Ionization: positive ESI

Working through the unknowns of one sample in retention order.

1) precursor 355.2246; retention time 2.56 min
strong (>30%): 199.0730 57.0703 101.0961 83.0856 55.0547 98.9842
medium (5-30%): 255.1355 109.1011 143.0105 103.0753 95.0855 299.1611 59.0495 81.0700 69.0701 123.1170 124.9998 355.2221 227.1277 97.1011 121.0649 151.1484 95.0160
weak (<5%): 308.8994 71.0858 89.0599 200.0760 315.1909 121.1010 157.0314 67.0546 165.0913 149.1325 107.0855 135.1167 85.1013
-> C16H36O6P+; most likely C16H35O6P as [M+H]+. No structure assigned.
Peak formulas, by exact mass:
  55.0547 = C4H7+
  57.0703 = C4H9+
  59.0495 = C3H7O+
  69.0701 = C5H9+
  71.0858 = C5H11+
  81.0700 = C6H9+
  83.0856 = C6H11+
  89.0599 = C4H9O2+
  95.0855 = C7H11+
  97.1011 = C7H13+
  98.9842 = H4O4P+
  101.0961 = C6H13O+
  103.0753 = C5H11O2+
  109.1011 = C8H13+
  121.0649 = C8H9O+
  123.1170 = C9H15+
  124.9998 = C2H6O4P+
  143.0105 = C2H8O5P+
  151.1484 = C11H19+
  199.0730 = C6H16O5P+
  255.1355 = C10H24O5P+
  299.1611 = C12H28O6P+
  355.2221 = C16H36O6P+ (precursor)
Ranked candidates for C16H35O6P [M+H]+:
  CCCCOCCOP(=O)(OCCCC)OCCOCCCC (in silico), p=21%
  other, p=79%

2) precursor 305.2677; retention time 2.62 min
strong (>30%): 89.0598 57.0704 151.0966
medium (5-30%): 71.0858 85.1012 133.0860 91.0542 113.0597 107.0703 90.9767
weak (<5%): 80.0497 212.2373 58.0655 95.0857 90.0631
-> Tentatively 2-[2-(2-undecoxyethoxy)ethoxy]ethanol, CCCCCCCCCCCOCCOCCOCCO or a related isomer (C17H36O4, [M+H]+). Class: Organooxygen compounds.
Peak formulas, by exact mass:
  57.0704 = C4H9+
  71.0858 = C5H11+
  85.1012 = C6H13+
  91.0542 = C7H7+
  107.0703 = C4H11O3+
  113.0597 = C6H9O2+
  151.0966 = C6H15O4+
Ranked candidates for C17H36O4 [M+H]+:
  2-[2-(2-undecoxyethoxy)ethoxy]ethanol, CCCCCCCCCCCOCCOCCOCCO, p=70%
  2-[2-[2-(2-methyldecoxy)ethoxy]ethoxy]ethanol, CCCCCCCCC(C)COCCOCCOCCO, p=4%
  other, p=26%

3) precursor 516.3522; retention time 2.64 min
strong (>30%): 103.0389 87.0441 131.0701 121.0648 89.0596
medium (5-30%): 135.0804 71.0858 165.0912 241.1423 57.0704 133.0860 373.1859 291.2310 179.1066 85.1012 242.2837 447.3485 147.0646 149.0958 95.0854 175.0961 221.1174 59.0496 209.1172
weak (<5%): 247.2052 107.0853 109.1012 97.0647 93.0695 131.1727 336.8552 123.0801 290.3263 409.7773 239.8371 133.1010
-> Tentatively CCCCCCCCCc1ccc(OCCOCCOCCOCCOCCOCC(=O)O)cc1 or a related isomer (C27H46O8, [M+NH4]+).
Peak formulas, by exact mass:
  57.0704 = C4H9+
  59.0496 = C3H7O+
  71.0858 = C5H11+
  85.1012 = C6H13+
  87.0441 = C4H7O2+
  95.0854 = C7H11+
  97.0647 = C6H9O+
  103.0389 = C4H7O3+
  107.0853 = C8H11+
  109.1012 = C8H13+
  121.0648 = C8H9O+
  131.0701 = C6H11O3+
  135.0804 = C9H11O+
  147.0646 = C6H11O4+
  149.0958 = C10H13O+
  165.0912 = C10H13O2+
  175.0961 = C8H15O4+
  179.1066 = C11H15O2+
  209.1172 = C12H17O3+
  221.1174 = C13H17O3+
  241.1423 = C13H21O4+
  242.2837 = C16H36N+
  247.2052 = C17H27O+
  291.2310 = C19H31O2+
  373.1859 = C18H29O8+
Ranked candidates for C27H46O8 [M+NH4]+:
  CCCCCCCCCc1ccc(OCCOCCOCCOCCOCCOCC(=O)O)cc1, p=35%
  CCC(C)CCC(CC)c1ccc(OCCOCCOCCOCCOCCOCC(=O)O)cc1, p=8%
  other, p=57%

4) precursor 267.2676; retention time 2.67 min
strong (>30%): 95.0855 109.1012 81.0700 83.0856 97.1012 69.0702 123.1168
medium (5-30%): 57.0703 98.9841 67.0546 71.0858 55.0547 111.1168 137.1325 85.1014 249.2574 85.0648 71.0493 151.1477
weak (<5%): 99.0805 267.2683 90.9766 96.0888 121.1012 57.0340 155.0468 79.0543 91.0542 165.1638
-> Tentatively the lipid FOH 18:2 (C18H34O, [M+H]+).
Peak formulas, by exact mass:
  55.0547 = C4H7+
  57.0340 = C3H5O+
  57.0703 = C4H9+
  67.0546 = C5H7+
  69.0702 = C5H9+
  71.0493 = C4H7O+
  71.0858 = C5H11+
  81.0700 = C6H9+
  83.0856 = C6H11+
  85.0648 = C5H9O+
  85.1014 = C6H13+
  95.0855 = C7H11+
  97.1012 = C7H13+
  99.0805 = C6H11O+
  109.1012 = C8H13+
  111.1168 = C8H15+
  121.1012 = C9H13+
  123.1168 = C9H15+
  137.1325 = C10H17+
  151.1477 = C11H19+
  249.2574 = C18H33+
  267.2683 = C18H35O+ (precursor)

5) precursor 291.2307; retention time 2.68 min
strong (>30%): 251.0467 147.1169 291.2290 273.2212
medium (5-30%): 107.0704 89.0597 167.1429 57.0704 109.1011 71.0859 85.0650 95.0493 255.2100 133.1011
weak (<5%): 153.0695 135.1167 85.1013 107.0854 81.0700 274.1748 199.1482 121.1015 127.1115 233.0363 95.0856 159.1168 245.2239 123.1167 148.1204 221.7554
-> Best ion formula, uncertain: C19H31O2+.
Peak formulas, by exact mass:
  57.0704 = C4H9+
  71.0859 = C5H11+
  85.0650 = C5H9O+
  85.1013 = C6H13+
  95.0493 = C6H7O+
  109.1011 = C8H13+
  133.1011 = C10H13+
  135.1167 = C10H15+
  147.1169 = C11H15+
  167.1429 = C11H19O+
  255.2100 = C19H27+
  273.2212 = C19H29O+
  291.2290 = C19H31O2+ (precursor)
Ranked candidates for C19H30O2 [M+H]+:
  androst-5-en-3beta,17beta-diol, CC12CCC(O)CC1=CCC1C2CCC2(C)C(O)CCC12, p=35%
  4-Androstenediol, CC12CCC(O)C=C1CCC1C2CCC2(C)C(O)CCC12, p=16%
  CC12CCC(O)CC1=CCC1C2CCC2(C)CCCC12O, p=6%
  other, p=43%

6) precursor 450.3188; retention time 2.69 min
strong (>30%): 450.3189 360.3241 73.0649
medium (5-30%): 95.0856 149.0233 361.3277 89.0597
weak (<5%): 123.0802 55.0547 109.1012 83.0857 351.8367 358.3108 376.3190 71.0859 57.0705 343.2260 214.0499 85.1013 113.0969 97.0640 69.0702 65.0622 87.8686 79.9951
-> Fragments with one fitting formula: 113.0969 C7H13O+, 109.1012 C8H13+, 95.0856 C7H11+, 89.0597 C4H9O2+, 85.1013 C6H13+, 83.0857 C6H11+, 71.0859 C5H11+, 69.0702 C5H9+, 57.0705 C4H9+, 55.0547 C4H7+. Tentative formulas, best first: C26H44NO5+, score 0.21.

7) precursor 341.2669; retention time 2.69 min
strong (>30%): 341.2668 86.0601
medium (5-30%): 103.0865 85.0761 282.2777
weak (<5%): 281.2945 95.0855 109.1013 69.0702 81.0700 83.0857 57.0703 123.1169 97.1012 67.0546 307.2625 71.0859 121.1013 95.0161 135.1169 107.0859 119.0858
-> The ion is C18H38NaO4+. This ion alone may not settle the call.

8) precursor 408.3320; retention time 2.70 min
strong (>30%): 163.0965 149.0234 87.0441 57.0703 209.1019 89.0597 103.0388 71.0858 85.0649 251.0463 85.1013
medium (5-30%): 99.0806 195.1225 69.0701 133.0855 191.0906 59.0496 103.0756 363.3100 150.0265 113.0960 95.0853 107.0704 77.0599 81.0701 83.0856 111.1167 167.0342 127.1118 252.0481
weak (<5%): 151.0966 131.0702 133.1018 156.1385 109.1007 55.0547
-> C21H46NO6+; most likely C21H42O6 as [M+NH4]+. No structure assigned.
Peak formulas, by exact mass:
  57.0703 = C4H9+
  59.0496 = C3H7O+
  69.0701 = C5H9+
  71.0858 = C5H11+
  77.0599 = C3H9O2+
  81.0701 = C6H9+
  83.0856 = C6H11+
  85.0649 = C5H9O+
  85.1013 = C6H13+
  87.0441 = C4H7O2+
  95.0853 = C7H11+
  99.0806 = C6H11O+
  103.0388 = C4H7O3+
  103.0756 = C5H11O2+
  107.0704 = C4H11O3+
  111.1167 = C8H15+
  113.0960 = C7H13O+
  127.1118 = C8H15O+
  131.0702 = C6H11O3+
  133.1018 = C10H13+
  151.0966 = C6H15O4+
  156.1385 = C9H18NO+
  163.0965 = C7H15O4+
  191.0906 = C8H15O5+
  195.1225 = C8H19O5+
  209.1019 = C8H17O6+
  363.3100 = C20H43O5+
Ranked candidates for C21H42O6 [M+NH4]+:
  tridecyl 2-[2-[2-(2-hydroxyethoxy)ethoxy]ethoxy]acetate, CCCCCCCCCCCCCOC(=O)COCCOCCOCCO, p=10%
  2-[2-[2-(2-tridecoxyethoxy)ethoxy]ethoxy]acetic acid, CCCCCCCCCCCCCOCCOCCOCCOCC(=O)O, p=10%
  other, p=80%

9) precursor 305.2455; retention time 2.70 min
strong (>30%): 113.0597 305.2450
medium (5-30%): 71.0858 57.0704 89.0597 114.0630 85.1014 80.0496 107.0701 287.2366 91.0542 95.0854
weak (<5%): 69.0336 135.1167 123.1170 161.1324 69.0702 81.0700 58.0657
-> Tentative formulas, best first: C20H33O2+, score 0.71. If C20H33O2+: peaks explained: 287.2366 C20H31O+, 113.0597 C6H9O2+, 95.0854 C7H11+, 91.0542 C7H7+, 85.1014 C6H13+, 71.0858 C5H11+, 57.0704 C4H9+.

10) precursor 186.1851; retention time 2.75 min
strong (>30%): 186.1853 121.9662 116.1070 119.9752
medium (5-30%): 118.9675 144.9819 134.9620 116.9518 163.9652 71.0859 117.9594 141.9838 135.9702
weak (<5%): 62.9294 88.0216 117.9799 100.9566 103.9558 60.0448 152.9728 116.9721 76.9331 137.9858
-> C11H24NO+; most likely C11H23NO as [M+H]+. No structure assigned.

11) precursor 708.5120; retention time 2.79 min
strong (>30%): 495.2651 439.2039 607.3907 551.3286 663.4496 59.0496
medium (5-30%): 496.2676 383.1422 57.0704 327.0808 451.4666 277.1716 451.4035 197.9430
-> Fragments with one fitting formula: 59.0496 C3H7O+, 57.0704 C4H9+.

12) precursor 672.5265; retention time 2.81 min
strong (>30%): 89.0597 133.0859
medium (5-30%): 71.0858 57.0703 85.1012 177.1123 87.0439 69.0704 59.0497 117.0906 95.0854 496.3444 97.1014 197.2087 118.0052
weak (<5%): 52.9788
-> Tentatively CCCCCCCCCCCCCCOCCOCCOCCOCCOCCOCCOCCOCCOCCOCCO or a related isomer (C34H70O11, [M+NH4]+). Class: Organooxygen compounds.
Peak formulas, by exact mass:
  57.0703 = C4H9+
  59.0497 = C3H7O+
  69.0704 = C5H9+
  71.0858 = C5H11+
  85.1012 = C6H13+
  87.0439 = C4H7O2+
  89.0597 = C4H9O2+
  95.0854 = C7H11+
  97.1014 = C7H13+
  117.0906 = C6H13O2+
  133.0859 = C6H13O3+
  177.1123 = C8H17O4+
Ranked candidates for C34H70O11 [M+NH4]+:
  CCCCCCCCCCCCCCOCCOCCOCCOCCOCCOCCOCCOCCOCCOCCO, p=36%
  other, p=64%

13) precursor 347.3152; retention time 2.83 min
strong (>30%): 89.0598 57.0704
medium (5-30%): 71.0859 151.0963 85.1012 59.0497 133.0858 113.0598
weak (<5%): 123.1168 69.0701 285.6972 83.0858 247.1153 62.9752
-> Tentatively 2-[2-(2-tetradecoxyethoxy)ethoxy]ethanol, CCCCCCCCCCCCCCOCCOCCOCCO or a related isomer (C20H42O4, [M+H]+).
Peak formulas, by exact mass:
  57.0704 = C4H9+
  59.0497 = C3H7O+
  71.0859 = C5H11+
  85.1012 = C6H13+
  113.0598 = C6H9O2+
  151.0963 = C6H15O4+
Ranked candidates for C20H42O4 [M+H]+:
  2-[2-(2-tetradecoxyethoxy)ethoxy]ethanol, CCCCCCCCCCCCCCOCCOCCOCCO, p=41%
  other, p=59%

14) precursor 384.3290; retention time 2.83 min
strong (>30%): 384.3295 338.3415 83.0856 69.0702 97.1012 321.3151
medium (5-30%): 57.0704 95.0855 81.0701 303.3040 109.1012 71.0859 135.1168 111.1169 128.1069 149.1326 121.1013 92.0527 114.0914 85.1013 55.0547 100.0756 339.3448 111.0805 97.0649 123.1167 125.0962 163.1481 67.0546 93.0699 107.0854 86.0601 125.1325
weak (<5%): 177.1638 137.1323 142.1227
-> Best ion formula, uncertain: C23H46NOS+. The call may need more than this one scan.
Peak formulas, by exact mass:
  55.0547 = C4H7+
  57.0704 = C4H9+
  67.0546 = C5H7+
  69.0702 = C5H9+
  71.0859 = C5H11+
  81.0701 = C6H9+
  83.0856 = C6H11+
  85.1013 = C6H13+
  86.0601 = C4H8NO+
  92.0527 = C3H10NS+
  93.0699 = C7H9+
  95.0855 = C7H11+
  97.0649 = C6H9O+
  97.1012 = C7H13+
  100.0756 = C5H10NO+
  107.0854 = C8H11+
  109.1012 = C8H13+
  111.0805 = C7H11O+
  111.1169 = C8H15+
  114.0914 = C6H12NO+
  121.1013 = C9H13+
  123.1167 = C9H15+
  125.0962 = C8H13O+
  125.1325 = C9H17+
  128.1069 = C7H14NO+
  135.1168 = C10H15+
  137.1323 = C10H17+
  142.1227 = C8H16NO+
  149.1326 = C11H17+
  163.1481 = C12H19+
  177.1638 = C13H21+
  303.3040 = C22H39+
  321.3151 = C22H41O+
  338.3415 = C22H44NO+
  384.3295 = C23H46NOS+ (precursor)

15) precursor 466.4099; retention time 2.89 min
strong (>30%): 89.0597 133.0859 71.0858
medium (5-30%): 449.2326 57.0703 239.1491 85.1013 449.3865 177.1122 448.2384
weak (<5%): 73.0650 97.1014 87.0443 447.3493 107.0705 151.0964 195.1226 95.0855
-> Tentatively CCCCCCCCCCCCCCCOCCOCCOCCOCCOCCO or a related isomer (C25H52O6, [M+NH4]+). Class: Organooxygen compounds.
Peak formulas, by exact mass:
  57.0703 = C4H9+
  71.0858 = C5H11+
  73.0650 = C4H9O+
  85.1013 = C6H13+
  239.1491 = C10H23O6+
  449.3865 = C25H53O6+
Ranked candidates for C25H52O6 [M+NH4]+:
  CCCCCCCCCCCCCCCOCCOCCOCCOCCOCCO, p=50%
  other, p=50%

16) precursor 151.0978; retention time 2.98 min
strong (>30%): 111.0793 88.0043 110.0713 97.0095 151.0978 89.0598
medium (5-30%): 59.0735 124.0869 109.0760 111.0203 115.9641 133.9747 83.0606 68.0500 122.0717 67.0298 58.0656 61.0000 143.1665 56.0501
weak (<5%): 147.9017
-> Best ion formula, uncertain: C7H11N4+.
Peak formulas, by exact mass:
  56.0501 = C3H6N+
  58.0656 = C3H8N+
  67.0298 = C3H3N2+
  68.0500 = C4H6N+
  83.0606 = C4H7N2+
  109.0760 = C6H9N2+
  110.0713 = C5H8N3+
  122.0717 = C6H8N3+
  124.0869 = C6H10N3+
  151.0978 = C7H11N4+ (precursor)
